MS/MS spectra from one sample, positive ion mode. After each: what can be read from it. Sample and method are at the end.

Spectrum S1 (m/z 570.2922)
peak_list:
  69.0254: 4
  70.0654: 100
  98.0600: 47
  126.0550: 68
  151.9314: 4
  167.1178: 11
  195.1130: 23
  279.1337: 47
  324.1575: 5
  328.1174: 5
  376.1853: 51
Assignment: Fragment formulas: 376.1853 C19H26N3O5+, 279.1337 C14H19N2O4+, 195.1130 C10H15N2O2+, 126.0550 C6H8NO2+, 98.0600 C5H8NO+, 70.0654 C4H8N+. [M+H]+ of C29H39N5O7; probably O=C(O)C(Cc1ccc(O)cc1)NC(=O)C1CCCN1C(=O)C1CCCN1C(=O)C1CCCN1C(=O)C1CCCN1 or a near isomer. Likely class: Polypeptides. Eluted at 2.3 min.
Ranked candidates for C29H39N5O7 [M+H]+: O=C(O)C(Cc1ccc(O)cc1)NC(=O)C1CCCN1C(=O)C1CCCN1C(=O)C1CCCN1C(=O)C1CCCN1 (72%); not listed (28%)

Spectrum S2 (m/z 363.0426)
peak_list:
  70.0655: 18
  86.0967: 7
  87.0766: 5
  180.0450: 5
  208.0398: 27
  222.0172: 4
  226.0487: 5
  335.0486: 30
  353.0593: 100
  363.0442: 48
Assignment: Mass differences fit CO to 335.0486. By mass alone: 86.0967 C5H12N+, 70.0655 C4H8N+. Possible markers: 70.0655 (proline immonium). No formula scored well. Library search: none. Eluted at 2.4 min.

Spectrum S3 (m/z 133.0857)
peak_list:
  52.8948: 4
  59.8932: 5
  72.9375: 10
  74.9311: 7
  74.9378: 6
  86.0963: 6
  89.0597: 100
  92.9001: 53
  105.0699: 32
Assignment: [M+H]+ of C6H12O3; a weak lead is Paraldehyde, CC1OC(C)OC(C)O1 or something close to it. Eluted at 2.4 min.
Ranked candidates for C6H12O3 [M+H]+: Paraldehyde, CC1OC(C)OC(C)O1 (32%); 9-Crown-3, C1COCCOCCO1 (19%); not listed (49%)

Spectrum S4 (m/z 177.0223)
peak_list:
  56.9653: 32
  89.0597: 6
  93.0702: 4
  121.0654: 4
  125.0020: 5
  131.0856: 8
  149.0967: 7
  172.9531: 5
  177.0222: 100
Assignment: By mass alone: 89.0597 C4H9O2+. Possible markers: 89.0597 (polyethylene glycol unit). No formula scored well. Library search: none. Eluted at 2.5 min.

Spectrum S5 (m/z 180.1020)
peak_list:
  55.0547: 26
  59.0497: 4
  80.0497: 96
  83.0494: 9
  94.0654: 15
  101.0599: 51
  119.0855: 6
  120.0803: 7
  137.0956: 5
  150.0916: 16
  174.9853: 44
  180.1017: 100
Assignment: Mass differences fit CH2O to 150.0916. Fragments: 101.0599 C5H9O2+, 80.0497 C5H6N+, 55.0547 C4H7+. Likely carboxybutylpyridinium, O=C(O)CCCC[n+]1ccccc1 (C10H14NO2, [M]+). Eluted at 2.6 min.
Ranked candidates for C10H14NO2 [M]+: carboxybutylpyridinium, O=C(O)CCCC[n+]1ccccc1 (70%); not listed (30%)

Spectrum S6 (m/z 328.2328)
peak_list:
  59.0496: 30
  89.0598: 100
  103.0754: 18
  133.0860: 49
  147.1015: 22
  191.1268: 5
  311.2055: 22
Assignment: Mass differences fit NH3 to 311.2055. Assigned ions: 133.0860 C6H13O3+, 89.0598 C4H9O2+. [M+NH4]+ of C14H30O7; best candidate, uncertain: COCCOCCOCCOCCOCCOCCOC. Likely class: Organooxygen compounds. Eluted at 2.7 min.
Ranked candidates for C14H30O7 [M+NH4]+: COCCOCCOCCOCCOCCOCCOC (60%); not listed (40%)

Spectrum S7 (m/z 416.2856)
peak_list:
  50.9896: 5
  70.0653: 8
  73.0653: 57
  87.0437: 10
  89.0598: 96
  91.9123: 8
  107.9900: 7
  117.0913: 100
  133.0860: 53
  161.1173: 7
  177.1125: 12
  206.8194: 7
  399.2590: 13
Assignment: Mass differences fit NH3 to 399.2590. Assigned ions: 117.0913 C6H13O2+, 89.0598 C4H9O2+. Likely 3,6,9,12,15,18,21,24-octaoxahexacosan-1-ol, CCOCCOCCOCCOCCOCCOCCOCCOCCO (C18H38O9, [M+NH4]+). Likely class: Organooxygen compounds. Eluted at 3.1 min.
Ranked candidates for C18H38O9 [M+NH4]+: 3,6,9,12,15,18,21,24-octaoxahexacosan-1-ol, CCOCCOCCOCCOCCOCCOCCOCCOCCO (73%); not listed (27%)

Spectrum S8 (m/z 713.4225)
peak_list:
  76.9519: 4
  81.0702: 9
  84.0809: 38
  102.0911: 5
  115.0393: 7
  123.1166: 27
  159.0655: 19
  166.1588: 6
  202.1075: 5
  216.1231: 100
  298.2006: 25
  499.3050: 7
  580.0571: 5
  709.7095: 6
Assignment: Ion formula probably C36H61N2O12+. Eluted at 3.2 min.

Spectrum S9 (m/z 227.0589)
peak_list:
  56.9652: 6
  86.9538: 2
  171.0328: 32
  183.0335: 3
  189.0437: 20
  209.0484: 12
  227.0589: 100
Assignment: Reads as metal adduct ion. Eluted at 3.2 min.

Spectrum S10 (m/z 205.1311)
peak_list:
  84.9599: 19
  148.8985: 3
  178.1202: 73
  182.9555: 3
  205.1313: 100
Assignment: Mass differences fit HCN to 178.1202. Ion formula C10H18N2NaO+; adduct and structure open. A better scan would help confirm this. Eluted at 3.3 min.

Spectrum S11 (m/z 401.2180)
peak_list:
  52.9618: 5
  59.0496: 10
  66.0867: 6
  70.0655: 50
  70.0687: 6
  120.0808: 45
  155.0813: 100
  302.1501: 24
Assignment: Ranked ion formulas (unconfirmed): C21H29N4O4+ 0.62. Top candidate: [M+H]+ of C21H28N4O4. Assuming C21H29N4O4+: assigned ions: 155.0813 C7H11N2O2+, 120.0808 C8H10N+, 70.0655 C4H8N+. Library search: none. Eluted at 3.4 min.

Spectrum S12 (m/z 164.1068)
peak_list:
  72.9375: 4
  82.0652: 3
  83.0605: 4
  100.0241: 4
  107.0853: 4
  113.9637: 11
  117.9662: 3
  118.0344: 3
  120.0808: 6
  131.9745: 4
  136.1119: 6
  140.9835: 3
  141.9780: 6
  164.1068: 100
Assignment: Mass differences fit CO to 136.1119. Fragments: 136.1119 C9H14N+, 120.0808 C8H10N+, 107.0853 C8H11+, 82.0652 C5H8N+. Ion C10H14NO+, likely [M+H]+ of C10H13NO; structure open. Eluted at 3.6 min.

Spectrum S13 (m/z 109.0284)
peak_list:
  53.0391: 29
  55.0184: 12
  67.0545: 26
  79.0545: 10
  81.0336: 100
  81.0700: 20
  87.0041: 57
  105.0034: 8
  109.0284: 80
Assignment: Mass differences fit CO to 81.0336. Fragments: 81.0336 C5H5O+, 55.0184 C3H3O+, 53.0391 C4H5+. [M+H-H2O]+ of C6H6O3; a weak lead is 5-Hydroxymethyl-2-furancarboxaldehyde, O=Cc1ccc(CO)o1 or something close to it. Eluted at 4.0 min.
Ranked candidates: 5-Hydroxymethyl-2-furancarboxaldehyde, O=Cc1ccc(CO)o1 as [M+H-H2O]+ (27%); 1,4-benzoquinone, O=C1C=CC(=O)C=C1 as [M+H]+ (4%); not listed (69%)

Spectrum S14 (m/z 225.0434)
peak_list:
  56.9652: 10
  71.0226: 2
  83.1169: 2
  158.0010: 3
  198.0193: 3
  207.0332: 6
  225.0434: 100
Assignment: Reads as siloxane background ion. Eluted at 4.2 min.

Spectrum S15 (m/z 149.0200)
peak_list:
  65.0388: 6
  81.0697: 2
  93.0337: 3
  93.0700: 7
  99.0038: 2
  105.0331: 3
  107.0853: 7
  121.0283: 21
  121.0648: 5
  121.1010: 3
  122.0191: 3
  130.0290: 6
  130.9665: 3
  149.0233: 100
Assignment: By mass alone: 93.0337 C6H5O+, 65.0388 C5H5+. No formula scored well. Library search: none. Eluted at 4.4 min.

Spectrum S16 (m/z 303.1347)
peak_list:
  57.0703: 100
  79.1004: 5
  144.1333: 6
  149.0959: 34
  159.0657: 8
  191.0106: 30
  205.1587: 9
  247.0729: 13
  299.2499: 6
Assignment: Mass differences fit C4H8 to 247.0729. Peaks explained: 149.0959 C10H13O+, 57.0703 C4H9+. Ion formula probably C14H24O5P+. Eluted at 4.5 min.
Ranked candidates for C14H23O5P [M+H]+: (3,5-ditert-butyl-4-hydroxyphenyl) dihydrogen phosphate, CC(C)(C)c1cc(OP(=O)(O)O)cc(C(C)(C)C)c1O (19%); CC(C)(C)c1cc(OP(=O)(O)O)c(C(C)(C)C)cc1O (in silico) (4%); not listed (77%)

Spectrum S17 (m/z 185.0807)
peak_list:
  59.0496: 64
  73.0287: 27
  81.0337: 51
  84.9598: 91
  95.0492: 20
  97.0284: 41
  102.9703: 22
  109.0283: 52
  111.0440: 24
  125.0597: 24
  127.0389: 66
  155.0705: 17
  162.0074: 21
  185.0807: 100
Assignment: Mass differences fit CH2O to 155.0705, C2H4O2 to 125.0597. Fragment formulas: 127.0389 C6H7O3+, 109.0283 C6H5O2+, 81.0337 C5H5O+, 59.0496 C3H7O+. Ion formula C9H13O4+; adduct and structure open. Eluted at 4.9 min.

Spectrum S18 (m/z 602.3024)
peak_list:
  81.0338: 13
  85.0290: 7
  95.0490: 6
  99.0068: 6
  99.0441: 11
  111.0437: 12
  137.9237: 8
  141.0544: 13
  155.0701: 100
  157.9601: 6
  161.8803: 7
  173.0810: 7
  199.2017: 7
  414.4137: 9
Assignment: Main product ions: 173.0810 C8H13O4+, 155.0701 C8H11O3+, 141.0544 C7H9O3+, 111.0437 C6H7O2+, 99.0441 C5H7O2+, 81.0338 C5H5O+. Ion C25H48NO15+, likely [M+NH4]+ of C25H44O15; structure open. Eluted at 5.0 min.

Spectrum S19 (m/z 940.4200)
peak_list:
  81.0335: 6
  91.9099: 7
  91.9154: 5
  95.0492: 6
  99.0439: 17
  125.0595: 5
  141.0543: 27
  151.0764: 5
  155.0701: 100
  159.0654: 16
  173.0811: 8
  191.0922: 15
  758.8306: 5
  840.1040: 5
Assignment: By mass alone: 159.0654 C7H11O4+, 155.0701 C8H11O3+, 141.0543 C7H9O3+, 99.0439 C5H7O2+, 95.0492 C6H7O+. No formula scored well. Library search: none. Eluted at 5.0 min.

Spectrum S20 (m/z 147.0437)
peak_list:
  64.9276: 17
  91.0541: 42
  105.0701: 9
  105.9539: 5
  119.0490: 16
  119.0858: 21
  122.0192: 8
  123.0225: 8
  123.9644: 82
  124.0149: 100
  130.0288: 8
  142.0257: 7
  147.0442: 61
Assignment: Mass differences fit CO to 119.0490. Assigned ions: 119.0490 C8H7O+, 91.0541 C7H7+. Ion formula C9H7O2+; adduct and structure open. Some main peaks are unassigned, so the spectrum may be mixed. Eluted at 5.1 min.

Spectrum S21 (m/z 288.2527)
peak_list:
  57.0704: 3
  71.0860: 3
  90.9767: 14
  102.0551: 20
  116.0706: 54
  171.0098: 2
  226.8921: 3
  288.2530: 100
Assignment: [M+H]+ of C16H33NO3; probably 2-(dodecylamino)-3-hydroxybutanoic acid, CCCCCCCCCCCCNC(C(=O)O)C(C)O or a near isomer. Eluted at 5.2 min.
Ranked candidates for C16H33NO3 [M+H]+: 2-(dodecylamino)-3-hydroxybutanoic acid, CCCCCCCCCCCCNC(C(=O)O)C(C)O (35%); 3-[2-hydroxydodecyl(methyl)amino]propanoic acid, CCCCCCCCCCC(O)CN(C)CCC(=O)O (6%); not listed (59%)

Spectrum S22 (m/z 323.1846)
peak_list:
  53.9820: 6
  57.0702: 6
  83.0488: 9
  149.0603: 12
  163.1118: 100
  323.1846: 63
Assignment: Fragment formulas: 163.1118 C11H15O+, 149.0603 C9H9O2+, 83.0488 C5H7O+, 57.0702 C4H9+. Ion formula probably C18H27O5+. Eluted at 5.3 min.
Ranked candidates for C18H26O5 [M+H]+: CC=C(C)C(=O)OC1CCC2(C)CC(=O)CC2C1(C)OC(C)=O (10%); CCOC(=O)C(C(=O)OCC)C1CCC2(C)CCC(=O)C=C2C1 (3%); not listed (87%)

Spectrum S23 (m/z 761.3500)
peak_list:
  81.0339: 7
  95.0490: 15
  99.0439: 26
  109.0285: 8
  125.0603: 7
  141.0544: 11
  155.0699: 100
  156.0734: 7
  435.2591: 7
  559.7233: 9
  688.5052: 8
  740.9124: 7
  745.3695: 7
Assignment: By mass alone: 141.0544 C7H9O3+, 109.0285 C6H5O2+, 99.0439 C5H7O2+, 95.0490 C6H7O+, 81.0339 C5H5O+. No formula scored well. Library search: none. Eluted at 5.3 min.

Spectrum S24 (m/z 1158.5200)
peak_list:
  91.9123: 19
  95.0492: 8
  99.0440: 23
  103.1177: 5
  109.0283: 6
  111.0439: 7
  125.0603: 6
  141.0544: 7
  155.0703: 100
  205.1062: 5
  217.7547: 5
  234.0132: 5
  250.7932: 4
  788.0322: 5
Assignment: By mass alone: 155.0703 C8H11O3+, 141.0544 C7H9O3+, 111.0439 C6H7O2+, 99.0440 C5H7O2+, 95.0492 C6H7O+. No formula scored well. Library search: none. Eluted at 5.6 min.

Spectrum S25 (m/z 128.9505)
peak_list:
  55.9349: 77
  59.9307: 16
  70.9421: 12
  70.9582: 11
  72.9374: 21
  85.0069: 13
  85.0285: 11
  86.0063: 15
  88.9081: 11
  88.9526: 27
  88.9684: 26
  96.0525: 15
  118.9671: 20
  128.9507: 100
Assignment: Reads as inorganic or metal-containing ion. Eluted at 5.8 min.

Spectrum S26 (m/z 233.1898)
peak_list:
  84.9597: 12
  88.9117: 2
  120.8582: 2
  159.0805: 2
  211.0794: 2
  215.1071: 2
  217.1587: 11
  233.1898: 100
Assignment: Ion formula probably C16H25O+. Eluted at 5.8 min.

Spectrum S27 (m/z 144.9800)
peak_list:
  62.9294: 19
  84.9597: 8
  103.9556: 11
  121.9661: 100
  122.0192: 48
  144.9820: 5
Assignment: Reads as inorganic or metal-containing ion. Eluted at 6.0 min.

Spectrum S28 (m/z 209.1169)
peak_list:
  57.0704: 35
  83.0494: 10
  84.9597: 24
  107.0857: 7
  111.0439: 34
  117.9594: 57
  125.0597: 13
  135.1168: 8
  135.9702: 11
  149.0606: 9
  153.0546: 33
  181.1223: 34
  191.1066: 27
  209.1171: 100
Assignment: Mass differences fit H2O to 191.1066, CO to 181.1223, C4H8 to 153.0546, C2H2O3 to 135.1168. Fragments: 181.1223 C11H17O2+, 111.0439 C6H7O2+, 57.0704 C4H9+. Ion formula C12H17O3+; adduct and structure open. Eluted at 6.0 min.

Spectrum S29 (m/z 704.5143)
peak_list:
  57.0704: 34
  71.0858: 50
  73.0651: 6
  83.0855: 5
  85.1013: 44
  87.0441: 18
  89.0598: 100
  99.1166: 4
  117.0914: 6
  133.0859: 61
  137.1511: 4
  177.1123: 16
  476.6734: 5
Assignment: [M+NH4]+ of C34H70O13; a weak lead is CCCCCCCCCCOCCOCCOCCOCCOCCOCCOCCOCCOCCOCCOCCOCCO or something close to it. Likely class: Organooxygen compounds. Eluted at 6.0 min.
Ranked candidates for C34H70O13 [M+NH4]+: CCCCCCCCCCOCCOCCOCCOCCOCCOCCOCCOCCOCCOCCOCCOCCO (58%); not listed (42%)

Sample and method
Sample origin: Homo sapiens
Instrument: Q Exactive
Run details: extract: 80% methanol; time: waking; material: saliva
Project: SEED - Saliva Dataset
